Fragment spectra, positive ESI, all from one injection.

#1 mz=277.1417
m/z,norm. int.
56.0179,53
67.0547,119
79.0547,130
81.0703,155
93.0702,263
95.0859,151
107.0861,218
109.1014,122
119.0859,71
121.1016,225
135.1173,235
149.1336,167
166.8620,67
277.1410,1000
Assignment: C14H22NaO4+; most likely C14H22O4 as [M+Na]+. No structure assigned. (p = 0.87). Retention 603 s.
Fragment ions: 67.0547 C5H7+; 79.0547 C6H7+; 81.0703 C6H9+; 93.0702 C7H9+; 95.0859 C7H11+; 107.0861 C8H11+; 109.1014 C8H13+; 119.0859 C9H11+; 121.1016 C9H13+; 135.1173 C10H15+; 149.1336 C11H17+; 277.1410 precursor

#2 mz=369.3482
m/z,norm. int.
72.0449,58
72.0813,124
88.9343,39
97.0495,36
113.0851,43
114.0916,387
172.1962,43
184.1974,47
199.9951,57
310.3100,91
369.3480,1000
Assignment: C22H45N2O2+; most likely C22H44N2O2 as [M+H]+. No structure assigned. Class: Carboximidic acids and derivatives. (p = 0.83). Retention 521 s.
Fragment ions: 72.0449 C3H6NO+; 72.0813 C4H10N+; 114.0916 C6H12NO+; 310.3100 C20H40NO+; 369.3480 precursor

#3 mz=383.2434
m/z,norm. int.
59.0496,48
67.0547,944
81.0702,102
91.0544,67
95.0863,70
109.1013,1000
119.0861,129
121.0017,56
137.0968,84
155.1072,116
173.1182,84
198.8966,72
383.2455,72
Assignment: C21H35O6+; most likely C21H34O6 as [M+H]+. No structure assigned. A better scan would help confirm this. (p = 0.75). Retention 654 s.
Fragment ions: 59.0496 C3H7O+; 67.0547 C5H7+; 81.0702 C6H9+; 91.0544 C7H7+; 95.0863 C7H11+; 109.1013 C8H13+; 119.0861 C9H11+; 137.0968 C9H13O+; 155.1072 C9H15O2+; 173.1182 C9H17O3+; 383.2455 precursor

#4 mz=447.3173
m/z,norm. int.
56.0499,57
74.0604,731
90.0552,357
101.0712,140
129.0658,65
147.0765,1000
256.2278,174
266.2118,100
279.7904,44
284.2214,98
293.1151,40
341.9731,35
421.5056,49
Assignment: Tentative composition C21H43N4O6+. Another ion of the same compound would help confirm this. (p = 0.56). Retention 652 s.
Fragment ions: 56.0499 C3H6N+; 74.0604 C3H8NO+; 90.0552 C3H8NO2+; 101.0712 C4H9N2O+; 129.0658 C5H9N2O2+; 147.0765 C5H11N2O3+; 256.2278 C15H30NO2+; 266.2118 C16H28NO2+

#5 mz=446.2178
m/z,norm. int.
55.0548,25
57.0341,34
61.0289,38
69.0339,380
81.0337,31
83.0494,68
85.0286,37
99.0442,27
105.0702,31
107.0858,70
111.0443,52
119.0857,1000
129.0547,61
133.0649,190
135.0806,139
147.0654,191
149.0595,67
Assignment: Tentative composition C24H32NO7+. Another ion of the same compound would help confirm this. (p = 0.88). Retention 627 s.
Fragment ions: 69.0339 C4H5O+; 83.0494 C5H7O+; 107.0858 C8H11+; 111.0443 C6H7O2+; 119.0857 C9H11+; 129.0547 C6H9O3+; 133.0649 C9H9O+; 135.0806 C9H11O+; 147.0654 C6H11O4+; 149.0595 C9H9O2+

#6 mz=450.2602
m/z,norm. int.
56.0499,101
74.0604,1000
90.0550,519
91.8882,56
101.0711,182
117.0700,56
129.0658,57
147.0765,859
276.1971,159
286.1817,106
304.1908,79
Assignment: Ranked ion formulas (unconfirmed): C23H36N3O6+, score 0.67. If right, neutral C23H35N3O6, [M+H]+. Assuming C23H36N3O6+: assigned ions: 304.1908 C18H26NO3+, 276.1971 C17H26NO2+, 147.0765 C5H11N2O3+, 129.0658 C5H9N2O2+, 117.0700 C9H9+, 101.0711 C4H9N2O+, 90.0550 C3H8NO2+, 74.0604 C3H8NO+, 56.0499 C3H6N+. Retention 600 s.

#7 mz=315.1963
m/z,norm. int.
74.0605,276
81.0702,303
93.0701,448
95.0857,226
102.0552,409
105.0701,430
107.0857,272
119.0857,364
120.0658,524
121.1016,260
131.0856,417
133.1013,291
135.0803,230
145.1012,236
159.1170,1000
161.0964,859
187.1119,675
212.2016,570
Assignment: Small ions: 159.1170 C12H15+, 145.1012 C11H13+, 135.0803 C9H11O+, 133.1013 C10H13+, 131.0856 C10H11+, 121.1016 C9H13+, 119.0857 C9H11+, 107.0857 C8H11+, 105.0701 C8H9+, 102.0552 C4H8NO2+, 95.0857 C7H11+, 93.0701 C7H9+, 81.0702 C6H9+, 74.0605 C3H8NO+. Retention 514 s.

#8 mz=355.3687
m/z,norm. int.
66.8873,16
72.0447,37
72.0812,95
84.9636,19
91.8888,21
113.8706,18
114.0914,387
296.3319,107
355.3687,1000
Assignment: Likely CCCCCCCCCCCCCCCCNCCCCNC(C)=O or a close isomer (C22H46N2O, [M+H]+). Class: Carboximidic acids and derivatives. (p = 0.81). Retention 645 s.
Fragment ions: 72.0447 C3H6NO+; 72.0812 C4H10N+; 114.0914 C6H12NO+; 296.3319 C20H42N+; 355.3687 precursor
Possible structures for C22H46N2O [M+H]+ (probability): 0.81 CCCCCCCCCCCCCCCCNCCCCNC(C)=O; 0.19 not listed

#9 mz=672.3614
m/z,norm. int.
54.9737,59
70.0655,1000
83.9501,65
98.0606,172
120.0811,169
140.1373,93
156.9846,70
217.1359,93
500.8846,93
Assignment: C34H50N5O9+; most likely C34H49N5O9 as [M+H]+. No structure assigned. (p = 0.86). Retention 511 s.
Fragment ions: 70.0655 C4H8N+; 98.0606 C5H8NO+; 120.0811 C8H10N+

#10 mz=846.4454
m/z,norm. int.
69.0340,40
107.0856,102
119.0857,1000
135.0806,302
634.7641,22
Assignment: Small ions: 135.0806 C9H11O+, 119.0857 C9H11+, 107.0856 C8H11+. Retention 672 s.

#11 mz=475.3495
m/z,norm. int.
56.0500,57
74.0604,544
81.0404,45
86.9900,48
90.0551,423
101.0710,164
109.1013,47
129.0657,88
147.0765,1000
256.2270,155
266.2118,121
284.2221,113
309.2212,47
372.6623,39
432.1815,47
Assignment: Ranked ion formulas (unconfirmed): C23H47N4O6+, score 0.64. If right, neutral C23H46N4O6, [M+H]+. Assuming C23H47N4O6+: peaks explained: 284.2221 C16H30NO3+, 266.2118 C16H28NO2+, 256.2270 C15H30NO2+, 147.0765 C5H11N2O3+, 129.0657 C5H9N2O2+, 109.1013 C8H13+, 101.0710 C4H9N2O+, 90.0551 C3H8NO2+, 74.0604 C3H8NO+, 56.0500 C3H6N+. Retention 653 s.

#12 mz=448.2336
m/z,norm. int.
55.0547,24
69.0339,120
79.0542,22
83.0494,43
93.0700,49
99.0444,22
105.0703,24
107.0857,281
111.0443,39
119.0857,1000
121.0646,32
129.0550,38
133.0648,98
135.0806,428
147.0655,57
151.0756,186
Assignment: C24H34NO7+; most likely C24H30O7 as [M+NH4]+. No structure assigned. (p = 0.77). Retention 555 s.
Fragment ions: 69.0339 C4H5O+; 83.0494 C5H7O+; 93.0700 C7H9+; 107.0857 C8H11+; 119.0857 C9H11+; 133.0648 C9H9O+; 135.0806 C9H11O+; 147.0655 C6H11O4+; 151.0756 C9H11O2+

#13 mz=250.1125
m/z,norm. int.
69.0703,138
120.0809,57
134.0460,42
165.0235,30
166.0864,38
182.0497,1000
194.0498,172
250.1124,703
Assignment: [M+H]+ of C11H15N5S; best candidate, uncertain: N-(3-methylbut-2-enyl)-2-methylsulfanyl-7H-purin-6-amine, CSc1nc(NCC=C(C)C)c2[nH]cnc2n1. (p = 0.62). Retention 523 s.
Fragment ions: 69.0703 C5H9+; 120.0809 C8H10N+; 134.0460 C5H4N5+; 182.0497 C6H8N5S+; 194.0498 C7H8N5S+; 250.1124 precursor
Possible structures for C11H15N5S [M+H]+ (probability): 0.62 N-(3-methylbut-2-enyl)-2-methylsulfanyl-7H-purin-6-amine, CSc1nc(NCC=C(C)C)c2[nH]cnc2n1; 0.38 not listed

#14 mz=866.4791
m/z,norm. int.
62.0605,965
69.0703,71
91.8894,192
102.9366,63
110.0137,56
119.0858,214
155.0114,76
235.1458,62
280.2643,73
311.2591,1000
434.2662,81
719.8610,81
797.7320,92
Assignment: Small ions: 119.0858 C9H11+, 69.0703 C5H9+, 62.0605 C2H8NO+. Retention 670 s.

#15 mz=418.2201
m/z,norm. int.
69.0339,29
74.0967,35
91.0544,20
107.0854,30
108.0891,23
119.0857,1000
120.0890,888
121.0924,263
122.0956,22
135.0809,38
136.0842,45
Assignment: Small ions: 119.0857 C9H11+. Ranked ion formulas (unconfirmed): C19H36N3O3S2+, score 0.16. Retention 670 s.

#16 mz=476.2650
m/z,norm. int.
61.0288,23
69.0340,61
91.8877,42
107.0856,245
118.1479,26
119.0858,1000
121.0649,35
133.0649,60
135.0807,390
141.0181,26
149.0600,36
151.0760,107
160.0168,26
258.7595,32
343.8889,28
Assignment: Tentative composition C26H38NO7+. (p = 0.61). Retention 555 s.
Fragment ions: 69.0340 C4H5O+; 107.0856 C8H11+; 119.0858 C9H11+; 133.0649 C9H9O+; 135.0807 C9H11O+; 151.0760 C9H11O2+

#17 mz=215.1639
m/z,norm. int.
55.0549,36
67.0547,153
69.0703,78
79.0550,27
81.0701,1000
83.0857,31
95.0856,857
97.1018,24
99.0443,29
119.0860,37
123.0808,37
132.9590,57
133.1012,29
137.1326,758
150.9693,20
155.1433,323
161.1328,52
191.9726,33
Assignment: C12H23O3+; most likely C12H22O3 as [M+H]+. No structure assigned. (p = 0.96). Retention 661 s.
Fragment ions: 67.0547 C5H7+; 69.0703 C5H9+; 81.0701 C6H9+; 95.0856 C7H11+; 137.1326 C10H17+; 155.1433 C10H19O+; 161.1328 C12H17+

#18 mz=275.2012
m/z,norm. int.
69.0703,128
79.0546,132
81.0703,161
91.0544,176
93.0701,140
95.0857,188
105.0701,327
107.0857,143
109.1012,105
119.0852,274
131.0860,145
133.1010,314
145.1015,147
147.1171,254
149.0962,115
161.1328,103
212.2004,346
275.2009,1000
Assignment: The ion is C18H27O2+. Class: Fatty Acyls. (p = 1.00). Retention 516 s.
Fragment ions: 69.0703 C5H9+; 79.0546 C6H7+; 81.0703 C6H9+; 91.0544 C7H7+; 93.0701 C7H9+; 95.0857 C7H11+; 105.0701 C8H9+; 107.0857 C8H11+; 109.1012 C8H13+; 119.0852 C9H11+; 131.0860 C10H11+; 133.1010 C10H13+; 145.1015 C11H13+; 147.1171 C11H15+; 149.0962 C10H13O+; 161.1328 C12H17+; 275.2009 precursor

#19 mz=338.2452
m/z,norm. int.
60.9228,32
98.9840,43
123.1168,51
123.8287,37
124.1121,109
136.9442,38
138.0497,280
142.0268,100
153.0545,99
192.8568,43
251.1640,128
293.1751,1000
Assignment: Small ions: 153.0545 C8H9O3+, 124.1121 C8H14N+, 123.1168 C9H15+. Retention 656 s.

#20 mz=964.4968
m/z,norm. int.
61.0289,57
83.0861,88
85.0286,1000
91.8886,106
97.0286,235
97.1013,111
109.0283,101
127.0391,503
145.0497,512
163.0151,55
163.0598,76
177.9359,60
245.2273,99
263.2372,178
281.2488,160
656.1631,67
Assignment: Tentative composition C42H78NO23+. Another ion of the same compound would help confirm this. (p = 0.65). Retention 522 s.
Fragment ions: 61.0289 C2H5O2+; 83.0861 C6H11+; 85.0286 C4H5O2+; 97.0286 C5H5O2+; 97.1013 C7H13+; 109.0283 C6H5O2+; 127.0391 C6H7O3+; 145.0497 C6H9O4+; 163.0598 C6H11O5+; 245.2273 C18H29+; 263.2372 C18H31O+; 281.2488 C18H33O2+

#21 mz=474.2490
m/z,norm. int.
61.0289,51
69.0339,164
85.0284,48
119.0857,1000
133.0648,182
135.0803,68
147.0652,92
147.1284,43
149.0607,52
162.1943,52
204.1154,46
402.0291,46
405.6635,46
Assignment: Ranked ion formulas (unconfirmed): C26H36NO7+, score 0.81. Assuming C26H36NO7+: fragments: 149.0607 C9H9O2+, 147.0652 C6H11O4+, 135.0803 C9H11O+, 133.0648 C9H9O+, 119.0857 C9H11+, 85.0284 C4H5O2+, 69.0339 C4H5O+, 61.0289 C2H5O2+. Retention 621 s.

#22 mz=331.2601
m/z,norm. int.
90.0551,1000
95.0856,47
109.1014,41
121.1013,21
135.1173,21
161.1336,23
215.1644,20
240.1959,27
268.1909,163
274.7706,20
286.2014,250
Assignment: C17H35N2O4+; most likely C17H31NO4 as [M+NH4]+. No structure assigned. Class: Carboxylic acids and derivatives. (p = 0.86). Retention 544 s.
Fragment ions: 90.0551 C3H8NO2+; 95.0856 C7H11+; 109.1014 C8H13+; 268.1909 C15H26NO3+; 286.2014 C15H28NO4+

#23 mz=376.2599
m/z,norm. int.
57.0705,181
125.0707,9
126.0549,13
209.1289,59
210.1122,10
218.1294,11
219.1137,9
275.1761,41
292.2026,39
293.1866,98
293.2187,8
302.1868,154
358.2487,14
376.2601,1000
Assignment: [M+H]+ of C21H33N3O3, probably CC(C)(C)C(=O)Nc1cc(NC(=O)C(C)(C)C)cc(NC(=O)C(C)(C)C)c1. Class: Benzene and substituted derivatives. (p = 0.75). Retention 658 s.
Fragment ions: 57.0705 C4H9+; 125.0707 C6H9N2O+; 126.0549 C6H8NO2+; 209.1289 C11H17N2O2+; 210.1122 C11H16NO3+; 218.1294 C12H16N3O+; 219.1137 C12H15N2O2+; 275.1761 C16H23N2O2+; 292.2026 C16H26N3O2+; 293.1866 C16H25N2O3+; 302.1868 C17H24N3O2+; 358.2487 C21H32N3O2+; 376.2601 precursor
Possible structures for C21H33N3O3 [M+H]+ (probability): 0.75 CC(C)(C)C(=O)Nc1cc(NC(=O)C(C)(C)C)cc(NC(=O)C(C)(C)C)c1; 0.25 not listed

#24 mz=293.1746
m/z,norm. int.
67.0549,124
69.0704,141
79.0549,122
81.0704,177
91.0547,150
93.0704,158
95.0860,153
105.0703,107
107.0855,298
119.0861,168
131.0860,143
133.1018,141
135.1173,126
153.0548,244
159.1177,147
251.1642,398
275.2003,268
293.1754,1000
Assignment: Tentative composition C17H25O4+. (p = 0.80). Retention 655 s.
Fragment ions: 67.0549 C5H7+; 69.0704 C5H9+; 79.0549 C6H7+; 81.0704 C6H9+; 91.0547 C7H7+; 93.0704 C7H9+; 95.0860 C7H11+; 105.0703 C8H9+; 107.0855 C8H11+; 119.0861 C9H11+; 131.0860 C10H11+; 133.1018 C10H13+; 135.1173 C10H15+; 153.0548 C8H9O3+; 159.1177 C12H15+; 251.1642 C15H23O3+; 293.1754 precursor

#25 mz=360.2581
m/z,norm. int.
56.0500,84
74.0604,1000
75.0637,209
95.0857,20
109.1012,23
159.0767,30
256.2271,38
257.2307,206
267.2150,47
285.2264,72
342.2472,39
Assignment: Ranked ion formulas (unconfirmed): C19H38NO3S+, score 0.71. If right, neutral C19H37NO3S, [M+H]+. Assuming C19H38NO3S+: fragment formulas: 267.2150 C17H31S+, 257.2307 C16H33S+, 74.0604 C3H8NO+, 56.0500 C3H6N+. Retention 661 s.

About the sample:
Source given for the study: 818|Bacteroides thetaiotaomicron
Acquired on: Q Exactive
Sample metadata: method: C18 reverse phase, positive mode, Q Exactive; medium: PSB; time: 72 h; treatment: Fries extract; extract: C18 SPE, methanol-water (1:1)
Project: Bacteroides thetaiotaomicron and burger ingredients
